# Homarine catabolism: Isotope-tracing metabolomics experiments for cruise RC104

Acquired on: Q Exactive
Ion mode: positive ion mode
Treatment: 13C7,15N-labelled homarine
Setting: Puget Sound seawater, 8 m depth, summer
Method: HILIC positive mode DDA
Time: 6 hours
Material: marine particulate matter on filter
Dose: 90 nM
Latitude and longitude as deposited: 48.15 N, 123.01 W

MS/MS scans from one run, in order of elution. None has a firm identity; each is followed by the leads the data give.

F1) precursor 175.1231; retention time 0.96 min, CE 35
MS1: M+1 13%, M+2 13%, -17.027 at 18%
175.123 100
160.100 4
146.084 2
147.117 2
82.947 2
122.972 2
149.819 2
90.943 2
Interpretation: Tentative composition C11H15N2+.

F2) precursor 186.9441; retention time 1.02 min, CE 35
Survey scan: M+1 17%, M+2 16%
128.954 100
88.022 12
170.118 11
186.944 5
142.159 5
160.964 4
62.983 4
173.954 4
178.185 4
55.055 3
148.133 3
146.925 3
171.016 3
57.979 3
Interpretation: Likely inorganic or metal-containing ion. Confidence 0.80.

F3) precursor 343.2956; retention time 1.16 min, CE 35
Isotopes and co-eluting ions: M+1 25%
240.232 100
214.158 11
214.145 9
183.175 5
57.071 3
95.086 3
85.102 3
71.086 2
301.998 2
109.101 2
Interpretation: Ion formula C19H39N2O3+; adduct and structure open. Class: Carboxylic acids and derivatives. Confidence 1.00.
Peak formulas, by exact mass: m/z 240.232 C15H30NO+; m/z 214.145 C11H20NO3+; m/z 183.175 C12H23O+
Ranked candidates: Lauramidopropyl betaine, CCCCCCCCCCCC(=O)NCCC[N+](C)(C)CC(=O)[O-] as [M+H]+ (0.30); acetyloxy-[3-(dodecanoylamino)propyl]-dimethylazanium, CCCCCCCCCCCC(=O)NCCC[N+](C)(C)OC(C)=O as [M]+ (0.05); none of these (0.65)

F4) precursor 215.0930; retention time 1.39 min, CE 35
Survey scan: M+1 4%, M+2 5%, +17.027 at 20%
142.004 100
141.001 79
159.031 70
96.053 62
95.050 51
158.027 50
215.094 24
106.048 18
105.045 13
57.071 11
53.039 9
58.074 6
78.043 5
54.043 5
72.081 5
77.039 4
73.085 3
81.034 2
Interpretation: Precursor loses C4H8 to 159.031. Fragments with one fitting formula: 105.045 C6H5N2+, 95.050 C6H7O+.

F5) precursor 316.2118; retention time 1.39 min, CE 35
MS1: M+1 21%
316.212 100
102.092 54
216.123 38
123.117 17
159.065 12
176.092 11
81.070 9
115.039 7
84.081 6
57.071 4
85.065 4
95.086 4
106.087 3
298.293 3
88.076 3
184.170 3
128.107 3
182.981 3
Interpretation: [M+H]+ of C16H29NO5; best candidate, uncertain: COC(=O)CCC(=O)OCCN1C(C)(C)CC(O)CC1(C)C. Class: Fatty Acyls. Confidence 0.60.
Peak formulas, by exact mass: m/z 316.212 C16H30NO5+ precursor; m/z 216.123 C10H18NO4+; m/z 184.170 C11H22NO+; m/z 176.092 C7H14NO4+; m/z 159.065 C7H11O4+; m/z 128.107 C7H14NO+; m/z 123.117 C9H15+; m/z 115.039 C5H7O3+; m/z 106.087 C4H12NO2+; m/z 102.092 C5H12NO+; m/z 95.086 C7H11+; m/z 88.076 C4H10NO+; m/z 85.065 C5H9O+; m/z 84.081 C5H10N+; m/z 81.070 C6H9+; m/z 57.071 C4H9+
Ranked candidates for C16H29NO5 [M+H]+: COC(=O)CCC(=O)OCCN1C(C)(C)CC(O)CC1(C)C (0.60); C=C(CC(=O)OC)OOCCN1C(C)(C)CC(O)CC1(C)C (0.07); COC(=O)CCC(=O)OCCN1C(C)(C)CCC(O)C1(C)C (0.05); none of these (0.28)

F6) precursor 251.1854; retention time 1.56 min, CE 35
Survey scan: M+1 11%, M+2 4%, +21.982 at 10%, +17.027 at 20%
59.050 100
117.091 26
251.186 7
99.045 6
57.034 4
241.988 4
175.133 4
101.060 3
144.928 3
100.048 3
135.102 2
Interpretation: [M+H]+ of C12H26O5; best candidate, uncertain: Tetrapropylene glycol, CC(O)COC(C)COC(C)COC(C)CO. Class: Organooxygen compounds. Confidence 0.52.
Peak formulas, by exact mass: m/z 251.186 C12H27O5+ precursor; m/z 117.091 C6H13O2+; m/z 99.045 C5H7O2+; m/z 59.050 C3H7O+; m/z 57.034 C3H5O+
Ranked candidates for C12H26O5 [M+H]+: Tetrapropylene glycol, CC(O)COC(C)COC(C)COC(C)CO (0.52); CC(O)COCC(C)OC(C)COCC(C)O (0.07); 1-[2-[2-(2-hydroxypropoxy)propoxy]propoxy]propan-2-ol, CC(O)COCC(C)OCC(C)OCC(C)O (0.06); 3-[3-[3-(3-hydroxypropoxy)propoxy]propoxy]propan-1-ol, OCCCOCCCOCCCOCCCO (0.04); none of these (0.31)

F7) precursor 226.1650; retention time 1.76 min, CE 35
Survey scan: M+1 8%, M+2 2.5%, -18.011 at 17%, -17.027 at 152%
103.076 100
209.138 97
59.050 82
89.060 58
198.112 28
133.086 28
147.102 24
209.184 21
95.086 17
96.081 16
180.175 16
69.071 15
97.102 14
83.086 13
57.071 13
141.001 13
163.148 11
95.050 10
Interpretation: Precursor loses NH3 to 209.138. Fragments with one fitting formula: 97.102 C7H13+, 83.086 C6H11+, 69.071 C5H9+.

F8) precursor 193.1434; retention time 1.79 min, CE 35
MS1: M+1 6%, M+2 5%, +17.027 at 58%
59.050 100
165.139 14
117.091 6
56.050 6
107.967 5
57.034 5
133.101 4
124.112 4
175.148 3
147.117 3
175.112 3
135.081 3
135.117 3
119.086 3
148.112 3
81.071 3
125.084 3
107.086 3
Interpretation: Likely formula C9H20O4 ([M+H]+, ion C9H21O4+). Class: Organooxygen compounds. This scan alone may not settle the call. Confidence 0.91.
Peak formulas, by exact mass: m/z 117.091 C6H13O2+ (C3H8O2 lost); m/z 59.050 C3H7O+; m/z 57.034 C3H5O+
Ranked candidates for C9H20O4 [M+H]+: 2-[2-(2-hydroxypropoxy)propoxy]propan-1-ol, CC(O)COC(C)COC(C)CO (0.30); 3-[3-(3-hydroxypropoxy)propoxy]propan-1-ol, OCCCOCCCOCCCO (0.06); none of these (0.64)

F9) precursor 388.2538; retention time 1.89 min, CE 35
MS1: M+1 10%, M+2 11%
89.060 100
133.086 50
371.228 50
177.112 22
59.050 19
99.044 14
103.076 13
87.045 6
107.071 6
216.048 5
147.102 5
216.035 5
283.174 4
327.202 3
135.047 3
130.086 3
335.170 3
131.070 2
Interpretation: [M+NH4]+ of C16H34O9, probably Octaethylene glycol, OCCOCCOCCOCCOCCOCCOCCOCCO. Class: Organooxygen compounds. Confidence 0.88.
Peak formulas, by exact mass: m/z 371.228 C16H35O9+ (NH3 lost); m/z 177.112 C8H17O4+ (piece *CCOCCOCCOCCO); m/z 147.102 C7H15O3+; m/z 133.086 C6H13O3+ (piece *CCOCCOCCO); m/z 107.071 C4H11O3+ (piece *OCCOCCO); m/z 103.076 C5H11O2+; m/z 99.044 C5H7O2+; m/z 89.060 C4H9O2+ (piece *CCOCCO); m/z 87.045 C4H7O2+; m/z 59.050 C3H7O+
Ranked candidates for C16H34O9 [M+NH4]+: Octaethylene glycol, OCCOCCOCCOCCOCCOCCOCCOCCO (0.88); none of these (0.12)

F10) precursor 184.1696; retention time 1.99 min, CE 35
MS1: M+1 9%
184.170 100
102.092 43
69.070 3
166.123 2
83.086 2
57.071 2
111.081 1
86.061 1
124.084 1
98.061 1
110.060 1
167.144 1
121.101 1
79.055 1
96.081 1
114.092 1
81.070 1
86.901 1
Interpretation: Likely formula C11H21NO ([M+H]+, ion C11H22NO+). Confidence 0.89.
Peak formulas, by exact mass: m/z 184.170 C11H22NO+ precursor; m/z 102.092 C5H12NO+ (C6H10 lost); m/z 69.070 C5H9+

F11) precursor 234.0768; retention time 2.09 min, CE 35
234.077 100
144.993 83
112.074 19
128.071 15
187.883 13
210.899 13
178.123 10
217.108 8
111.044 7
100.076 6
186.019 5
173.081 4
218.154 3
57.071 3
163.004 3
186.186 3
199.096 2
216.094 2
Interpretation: [M+Na]+ of C7H17NO4S; best candidate, uncertain: C[N+](C)(CCO)CCCS(=O)(=O)[O-]. Class: Organic sulfonic acids and derivatives. Confidence 0.52. The spectrum may be mixed.
Peak formulas, by exact mass: m/z 234.077 C7H17NNaO4S+ precursor; m/z 144.993 C3H6NaO3S+ (C4H11NO lost); m/z 128.071 C6H10NO2+; m/z 112.074 C4H11NNaO+; m/z 111.044 C6H7O2+; m/z 100.076 C5H10NO+
Ranked candidates for C7H17NO4S [M+Na]+: C[N+](C)(CCO)CCCS(=O)(=O)[O-] (0.52); none of these (0.48)

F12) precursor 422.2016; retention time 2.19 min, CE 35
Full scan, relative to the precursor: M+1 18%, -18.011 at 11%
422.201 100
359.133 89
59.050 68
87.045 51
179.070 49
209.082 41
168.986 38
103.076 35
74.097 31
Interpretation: Likely formula C18H31NO10 ([M+H]+, ion C18H32NO10+). Confidence 0.74.
Peak formulas, by exact mass: m/z 422.201 C18H32NO10+ precursor; m/z 209.082 C11H13O4+; m/z 103.076 C5H11O2+; m/z 87.045 C4H7O2+; m/z 74.097 C4H12N+; m/z 59.050 C3H7O+
Ranked candidates for C18H31NO10 [M+H]+: COCCOCCOCCOCCOCCOCCC(=O)ON1C(=O)CCC1=O (0.46); none of these (0.54)

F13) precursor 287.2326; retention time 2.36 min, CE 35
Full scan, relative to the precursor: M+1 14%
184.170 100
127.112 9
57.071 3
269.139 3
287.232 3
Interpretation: [M+H]+ of C15H30N2O3, probably carboxymethyl-dimethyl-[3-(octanoylamino)propyl]azanium, CCCCCCCC(=O)NCCC[N+](C)(C)CC(=O)[O-]. Confidence 0.81.
Peak formulas, by exact mass: m/z 287.232 C15H31N2O3+ precursor; m/z 184.170 C11H22NO+ (piece *CCCNC(=O)CCCCCCC); m/z 127.112 C8H15O+ (piece *C(=O)CCCCCCC)
Ranked candidates for C15H30N2O3 [M+H]+: carboxymethyl-dimethyl-[3-(octanoylamino)propyl]azanium, CCCCCCCC(=O)NCCC[N+](C)(C)CC(=O)[O-] (0.81); none of these (0.19)

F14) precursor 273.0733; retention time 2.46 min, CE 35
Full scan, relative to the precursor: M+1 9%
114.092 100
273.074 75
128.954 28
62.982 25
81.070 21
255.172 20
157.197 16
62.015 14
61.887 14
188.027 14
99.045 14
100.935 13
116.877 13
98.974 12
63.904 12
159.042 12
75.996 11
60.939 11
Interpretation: Ion formula C10H18KO6+; adduct and structure open. This ion alone may not settle the call. Much of the strong signal is not assigned to this ion.

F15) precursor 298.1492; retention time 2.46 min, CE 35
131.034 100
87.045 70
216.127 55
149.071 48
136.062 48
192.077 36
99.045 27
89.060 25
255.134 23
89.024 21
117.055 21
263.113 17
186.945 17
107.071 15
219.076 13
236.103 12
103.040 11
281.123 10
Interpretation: Tentative composition C11H24NO8+. The call may need more than this one scan. Confidence 0.82. The spectrum may be mixed.
Peak formulas, by exact mass: m/z 281.123 C11H21O8+ (NH3 lost); m/z 263.113 C11H19O7+ (H2O + NH3 lost); m/z 131.034 C5H7O4+; m/z 117.055 C5H9O3+; m/z 107.071 C4H11O3+; m/z 103.040 C4H7O3+; m/z 99.045 C5H7O2+; m/z 89.060 C4H9O2+; m/z 89.024 C3H5O3+; m/z 87.045 C4H7O2+
Ranked candidates for C11H20O8 [M+NH4]+: O=COCCOCCOCCOCCOCC(=O)O (in silico) (0.14); none of these (0.86)

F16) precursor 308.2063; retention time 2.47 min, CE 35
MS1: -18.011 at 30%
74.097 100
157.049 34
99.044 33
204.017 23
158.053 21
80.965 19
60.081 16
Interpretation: Fragments with one fitting formula: 99.044 C5H7O2+, 60.081 C3H10N+.

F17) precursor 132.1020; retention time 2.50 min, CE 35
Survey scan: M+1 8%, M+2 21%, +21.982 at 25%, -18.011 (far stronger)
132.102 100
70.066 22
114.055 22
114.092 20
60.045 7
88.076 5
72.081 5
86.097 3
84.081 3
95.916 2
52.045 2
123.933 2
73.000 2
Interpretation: Likely formula C6H13NO2 ([M+H]+, ion C6H14NO2+). Confidence 0.87.
Peak formulas, by exact mass: m/z 132.102 C6H14NO2+ precursor; m/z 114.092 C6H12NO+ (H2O lost); m/z 88.076 C4H10NO+ (C2H4O lost); m/z 86.097 C5H12N+ (CH2O2 lost); m/z 84.081 C5H10N+ (CH4O2 lost); m/z 72.081 C4H10N+ (C2H4O2 lost); m/z 70.066 C4H8N+ (C2H6O2 lost); m/z 60.045 C2H6NO+ (C4H8O lost)

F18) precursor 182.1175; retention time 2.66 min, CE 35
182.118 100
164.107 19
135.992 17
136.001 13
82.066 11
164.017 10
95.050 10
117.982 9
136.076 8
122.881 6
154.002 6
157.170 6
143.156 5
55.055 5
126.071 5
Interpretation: Likely formula C10H15NO2 ([M+H]+, ion C10H16NO2+). The spectrum may be mixed.

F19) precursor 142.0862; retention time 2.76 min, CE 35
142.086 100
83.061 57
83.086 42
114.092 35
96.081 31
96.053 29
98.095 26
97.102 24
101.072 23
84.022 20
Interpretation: Tentative composition C7H12NO2+. The spectrum may be mixed.

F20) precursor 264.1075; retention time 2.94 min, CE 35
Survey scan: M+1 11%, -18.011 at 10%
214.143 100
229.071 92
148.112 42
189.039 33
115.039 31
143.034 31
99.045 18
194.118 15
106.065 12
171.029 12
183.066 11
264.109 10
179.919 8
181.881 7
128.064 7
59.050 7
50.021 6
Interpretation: Likely formula C10H14O7 ([M+NH4]+, ion C10H18NO7+). Confidence 0.88.
Peak formulas, by exact mass: m/z 264.109 C10H18NO7+ precursor; m/z 229.071 C10H13O6+ (H2O + NH3 lost); m/z 189.039 C7H9O6+ (C3H9NO lost); m/z 183.066 C9H11O4+ (CH7NO3 lost); m/z 171.029 C7H7O5+ (C3H11NO2 lost); m/z 143.034 C6H7O4+; m/z 115.039 C5H7O3+; m/z 99.045 C5H7O2+; m/z 59.050 C3H7O+

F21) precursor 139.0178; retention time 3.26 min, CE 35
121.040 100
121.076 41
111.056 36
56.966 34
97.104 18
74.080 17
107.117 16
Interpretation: Unassigned.

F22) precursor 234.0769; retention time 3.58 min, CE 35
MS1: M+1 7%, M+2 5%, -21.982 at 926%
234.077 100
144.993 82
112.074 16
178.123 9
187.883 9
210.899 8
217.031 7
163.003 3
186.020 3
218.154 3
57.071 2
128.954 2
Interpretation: [M+Na]+ of C7H17NO4S; best candidate, uncertain: C[N+](C)(CCO)CCCS(=O)(=O)[O-]. Class: Organic sulfonic acids and derivatives. Confidence 0.54.
Peak formulas, by exact mass: m/z 234.077 C7H17NNaO4S+ precursor; m/z 144.993 C3H6NaO3S+ (C4H11NO lost); m/z 112.074 C4H11NNaO+
Ranked candidates for C7H17NO4S [M+Na]+: C[N+](C)(CCO)CCCS(=O)(=O)[O-] (0.54); none of these (0.46)

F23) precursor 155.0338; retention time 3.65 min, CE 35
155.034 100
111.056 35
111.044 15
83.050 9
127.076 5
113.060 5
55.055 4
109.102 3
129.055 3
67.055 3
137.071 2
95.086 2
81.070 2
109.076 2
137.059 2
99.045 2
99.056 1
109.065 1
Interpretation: Ion formula C7H7O4+; adduct and structure open. The spectrum may be mixed.

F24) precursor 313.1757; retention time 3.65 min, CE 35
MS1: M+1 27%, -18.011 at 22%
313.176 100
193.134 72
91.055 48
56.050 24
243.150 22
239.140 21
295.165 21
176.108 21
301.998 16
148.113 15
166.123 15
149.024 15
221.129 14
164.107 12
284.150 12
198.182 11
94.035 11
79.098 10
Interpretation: Tentative composition C15H25N2O5+. Confidence 0.51.
Peak formulas, by exact mass: m/z 313.176 C15H25N2O5+ precursor; m/z 284.150 C14H22NO5+ (CH3N lost); m/z 239.140 C12H19N2O3+ (C3H6O2 lost); m/z 221.129 C12H17N2O2+ (C3H8O3 lost); m/z 193.134 C11H17N2O+; m/z 176.108 C11H14NO+; m/z 166.123 C10H16NO+; m/z 164.107 C10H14NO+; m/z 149.024 C8H5O3+; m/z 148.113 C10H14N+; m/z 91.055 C7H7+; m/z 56.050 C3H6N+

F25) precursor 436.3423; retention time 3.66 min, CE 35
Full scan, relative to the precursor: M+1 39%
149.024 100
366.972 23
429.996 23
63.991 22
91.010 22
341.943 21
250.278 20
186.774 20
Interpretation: Tentative composition C26H46NO4+. Much of the strong signal is not assigned to this ion.
